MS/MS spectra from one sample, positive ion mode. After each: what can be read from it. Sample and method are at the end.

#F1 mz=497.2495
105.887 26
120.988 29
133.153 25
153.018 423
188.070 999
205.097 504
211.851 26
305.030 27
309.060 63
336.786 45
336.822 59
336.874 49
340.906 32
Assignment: Candidate ion formulas, none certain: C24H37N2O9+ (65% of fragment height). tR 3.4 min.

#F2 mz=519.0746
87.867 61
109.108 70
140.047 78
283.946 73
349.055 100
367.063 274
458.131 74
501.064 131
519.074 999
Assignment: Tentative composition C21H20NaO14+. Estimated probability 0.87. tR 3.4 min.
Fragment ions: m/z 140.047 C7H8O3+•; m/z 349.055 C16H13O9+; m/z 367.063 C14H16NaO10+; m/z 501.064 C21H18NaO13+ (H2O lost); m/z 519.074 C21H20NaO14+ (precursor)
Candidates for C21H20O14 [M+Na]+, with the chance of each: 3,4-di-O-galloylquinic acid, O=C(OC1CC(O)(C(=O)O)CC(O)C1OC(=O)c1cc(O)c(O)c(O)c1)c1cc(O)c(O)c(O)c1, p=0.20; O=C(OC1CC(O)(C(=O)O)CC(OC(=O)c2cc(O)c(O)c(O)c2)C1O)c1cc(O)c(O)c(O)c1, p=0.13; O=C(Oc1cc(C(=O)OC2CC(O)(C(=O)O)CC(O)C2O)cc(O)c1O)c1cc(O)c(O)c(O)c1, p=0.07; O=C(OC1C(O)CC(OC(=O)c2cc(O)c(O)c(O)c2)(C(=O)O)CC1O)c1cc(O)c(O)c(O)c1, p=0.05; not listed, p=0.55

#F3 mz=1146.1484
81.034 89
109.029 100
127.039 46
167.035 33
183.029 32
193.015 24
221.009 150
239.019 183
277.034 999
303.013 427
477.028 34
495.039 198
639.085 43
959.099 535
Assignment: Small ions: 109.029 C6H5O2+, 81.034 C5H5O+. tR 3.5 min.

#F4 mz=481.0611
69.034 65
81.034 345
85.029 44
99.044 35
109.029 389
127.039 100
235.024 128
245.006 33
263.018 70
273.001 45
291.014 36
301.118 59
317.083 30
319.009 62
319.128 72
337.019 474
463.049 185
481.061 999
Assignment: C20H17O14+; most likely C20H16O14 as [M+H]+. No structure assigned. Class: Tannins. Estimated probability 0.73. tR 3.8 min.
Fragment ions: m/z 69.034 C4H5O+; m/z 81.034 C5H5O+; m/z 85.029 C4H5O2+; m/z 99.044 C5H7O2+; m/z 109.029 C6H5O2+; m/z 127.039 C6H7O3+; m/z 235.024 C11H7O6+; m/z 263.018 C12H7O7+; m/z 291.014 C13H7O8+; m/z 337.019 C14H9O10+; m/z 463.049 C20H15O13+ (H2O lost); m/z 481.061 C20H17O14+ (precursor)

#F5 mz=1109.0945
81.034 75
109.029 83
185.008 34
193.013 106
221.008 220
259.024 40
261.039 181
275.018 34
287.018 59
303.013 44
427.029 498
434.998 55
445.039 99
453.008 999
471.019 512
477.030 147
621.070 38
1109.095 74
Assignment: Small ions: 109.029 C6H5O2+, 81.034 C5H5O+. tR 3.8 min.

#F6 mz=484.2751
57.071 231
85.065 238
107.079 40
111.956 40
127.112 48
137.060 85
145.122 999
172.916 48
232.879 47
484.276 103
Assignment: C21H42NO11+; most likely C21H38O11 as [M+NH4]+. No structure assigned. This scan alone may not settle the call. Estimated probability 0.81. tR 4.0 min.
Fragment ions: m/z 57.071 C4H9+; m/z 85.065 C5H9O+; m/z 127.112 C8H15O+; m/z 137.060 C8H9O2+; m/z 145.122 C8H17O2+; m/z 484.276 C21H42NO11+ (precursor)

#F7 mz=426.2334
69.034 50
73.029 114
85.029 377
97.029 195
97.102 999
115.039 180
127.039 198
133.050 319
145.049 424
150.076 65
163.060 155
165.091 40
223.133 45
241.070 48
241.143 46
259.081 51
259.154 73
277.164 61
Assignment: C18H36NO10+; most likely C18H32O10 as [M+NH4]+. No structure assigned. Estimated probability 0.84. tR 4.5 min.
Fragment ions: m/z 69.034 C4H5O+; m/z 73.029 C3H5O2+; m/z 85.029 C4H5O2+; m/z 97.029 C5H5O2+; m/z 97.102 C7H13+; m/z 115.039 C5H7O3+; m/z 127.039 C6H7O3+; m/z 133.050 C5H9O4+; m/z 145.049 C6H9O4+; m/z 150.076 C5H12NO4+; m/z 163.060 C6H11O5+; m/z 223.133 C13H19O3+; m/z 259.154 C13H23O5+; m/z 277.164 C13H25O6+

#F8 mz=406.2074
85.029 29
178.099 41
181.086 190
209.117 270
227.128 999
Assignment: [M+NH4]+ of C18H28O9; a weak lead is COc1cc(CCCOC2OC(CO)C(O)C(O)C2O)cc(OC)c1OC or something close to it. Class: Fatty Acyls. Estimated probability 0.51. tR 4.5 min.
Fragment ions: m/z 181.086 C10H13O3+; m/z 209.117 C12H17O3+; m/z 227.128 C12H19O4+
Candidates for C18H28O9 [M+NH4]+, with the chance of each: COc1cc(CCCOC2OC(CO)C(O)C(O)C2O)cc(OC)c1OC, p=0.51; not listed, p=0.49

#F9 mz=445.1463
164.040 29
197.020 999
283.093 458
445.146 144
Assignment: C21H26NaO9+; most likely C21H26O9 as [M+Na]+. No structure assigned. This scan alone may not settle the call. Estimated probability 0.85. tR 4.5 min.
Fragment ions: m/z 197.020 C10H6NaO3+; m/z 283.093 C15H16NaO4+; m/z 445.146 C21H26NaO9+ (precursor)
Candidates for C21H26O9 [M+Na]+, with the chance of each: COc1cc(C(=O)C(CO)Oc2c(OC)cc(CC(O)CO)cc2OC)ccc1O (in silico), p=0.09; COc1cc(C(=O)C(CO)Oc2c(OC)cc(C(O)CCO)cc2OC)ccc1O (in silico), p=0.04; not listed, p=0.87

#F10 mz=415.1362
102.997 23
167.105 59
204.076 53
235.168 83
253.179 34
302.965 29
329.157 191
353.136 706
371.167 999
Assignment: Tentative composition C20H24NaO8+. tR 4.7 min.

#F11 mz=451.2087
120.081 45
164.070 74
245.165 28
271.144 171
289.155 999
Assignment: C22H31N2O8+; most likely C22H30N2O8 as [M+H]+. No structure assigned. Estimated probability 0.90. tR 4.9 min.
Fragment ions: m/z 120.081 C8H10N+; m/z 164.070 C9H10NO2+; m/z 271.144 C16H19N2O2+; m/z 289.155 C16H21N2O3+

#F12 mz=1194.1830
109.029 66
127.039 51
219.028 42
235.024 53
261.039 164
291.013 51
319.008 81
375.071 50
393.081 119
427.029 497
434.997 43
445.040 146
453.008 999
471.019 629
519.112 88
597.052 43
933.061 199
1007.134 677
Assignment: Small ions: 127.039 C6H7O3+, 109.029 C6H5O2+. tR 5.1 min.

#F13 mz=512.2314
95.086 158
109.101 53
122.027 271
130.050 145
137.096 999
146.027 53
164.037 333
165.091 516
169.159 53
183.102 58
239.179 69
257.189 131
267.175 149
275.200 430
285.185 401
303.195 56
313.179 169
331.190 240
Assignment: Candidate ion formulas, none certain: C25H38NO8S+ (100% of fragment height). Assuming C25H38NO8S+: fragments: 331.190 C20H27O4+, 313.179 C20H25O3+, 303.195 C19H27O3+, 285.185 C19H25O2+, 275.200 C18H27O2+, 267.175 C19H23O+, 257.189 C18H25O+, 239.179 C18H23+, 183.102 C10H15O3+, 169.159 C11H21O+, 165.091 C10H13O2+, 164.037 C5H10NO3S+, 137.096 C9H13O+, 109.101 C8H13+, 95.086 C7H11+. tR 5.3 min.

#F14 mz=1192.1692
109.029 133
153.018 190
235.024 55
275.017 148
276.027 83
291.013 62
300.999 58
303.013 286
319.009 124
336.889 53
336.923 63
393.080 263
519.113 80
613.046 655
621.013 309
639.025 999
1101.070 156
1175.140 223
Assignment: Precursor loses NH3 to 1175.140. Small ions: 109.029 C6H5O2+. tR 5.3 min.

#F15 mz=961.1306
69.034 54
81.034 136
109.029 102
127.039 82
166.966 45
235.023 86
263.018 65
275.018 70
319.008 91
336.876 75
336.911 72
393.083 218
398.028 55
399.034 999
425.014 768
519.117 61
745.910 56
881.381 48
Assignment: Small ions: 127.039 C6H7O3+, 109.029 C6H5O2+, 81.034 C5H5O+, 69.034 C4H5O+. tR 5.4 min.

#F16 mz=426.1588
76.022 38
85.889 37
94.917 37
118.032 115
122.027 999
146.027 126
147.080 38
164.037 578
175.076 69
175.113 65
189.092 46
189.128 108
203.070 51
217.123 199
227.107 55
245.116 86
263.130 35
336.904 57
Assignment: Tentative composition C20H28NO7S+. Estimated probability 0.81. tR 5.6 min.
Fragment ions: m/z 118.032 C4H8NOS+; m/z 122.027 C3H8NO2S+; m/z 146.027 C5H8NO2S+; m/z 164.037 C5H10NO3S+; m/z 175.076 C11H11O2+; m/z 189.128 C13H17O+; m/z 203.070 C12H11O3+; m/z 217.123 C14H17O2+; m/z 227.107 C15H15O2+

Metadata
Organism: Euphorbia
MS platform: Orbitrap Fusion
Sample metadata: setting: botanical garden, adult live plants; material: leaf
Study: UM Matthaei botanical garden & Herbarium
